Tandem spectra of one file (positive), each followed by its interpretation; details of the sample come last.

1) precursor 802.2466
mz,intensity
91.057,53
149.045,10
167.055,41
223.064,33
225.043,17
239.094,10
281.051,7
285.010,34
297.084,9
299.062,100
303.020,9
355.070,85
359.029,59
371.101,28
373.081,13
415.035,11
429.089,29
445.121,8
Reads as siloxane background ion. Estimated probability 0.95. It comes off at 12.7 min.

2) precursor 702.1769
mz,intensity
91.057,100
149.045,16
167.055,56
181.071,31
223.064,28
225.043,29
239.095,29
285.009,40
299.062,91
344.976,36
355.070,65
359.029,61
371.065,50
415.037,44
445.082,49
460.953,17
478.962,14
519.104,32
Reads as siloxane background ion. Estimated probability 0.95. It comes off at 12.8 min.

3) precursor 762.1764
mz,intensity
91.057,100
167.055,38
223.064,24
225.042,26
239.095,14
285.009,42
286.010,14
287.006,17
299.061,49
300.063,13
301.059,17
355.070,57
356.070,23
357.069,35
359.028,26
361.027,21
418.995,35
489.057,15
Reads as siloxane background ion. Estimated probability 0.95. It comes off at 12.8 min.

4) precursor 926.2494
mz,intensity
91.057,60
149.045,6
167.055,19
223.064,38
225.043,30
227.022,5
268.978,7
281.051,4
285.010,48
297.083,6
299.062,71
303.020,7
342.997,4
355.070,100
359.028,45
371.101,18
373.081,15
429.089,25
Reads as siloxane background ion. Estimated probability 0.95. It comes off at 12.9 min.

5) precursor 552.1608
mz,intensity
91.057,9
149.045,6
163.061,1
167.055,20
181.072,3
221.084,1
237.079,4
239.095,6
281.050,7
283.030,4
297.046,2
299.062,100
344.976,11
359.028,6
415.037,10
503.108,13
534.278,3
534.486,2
Reads as siloxane background ion. Estimated probability 0.95. It comes off at 13.1 min.

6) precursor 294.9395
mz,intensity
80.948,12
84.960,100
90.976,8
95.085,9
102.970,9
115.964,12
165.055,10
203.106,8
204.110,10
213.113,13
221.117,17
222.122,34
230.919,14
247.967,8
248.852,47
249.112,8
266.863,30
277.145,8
Reads as inorganic or metal-containing ion. Estimated probability 0.80. It comes off at 13.1 min.

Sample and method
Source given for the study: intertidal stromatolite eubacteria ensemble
MS platform: Q Exactive
Method: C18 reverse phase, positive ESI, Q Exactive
Setting: stromatolite barrage pool
Material: pool water (dissolved organic matter)
Site: S6
Study: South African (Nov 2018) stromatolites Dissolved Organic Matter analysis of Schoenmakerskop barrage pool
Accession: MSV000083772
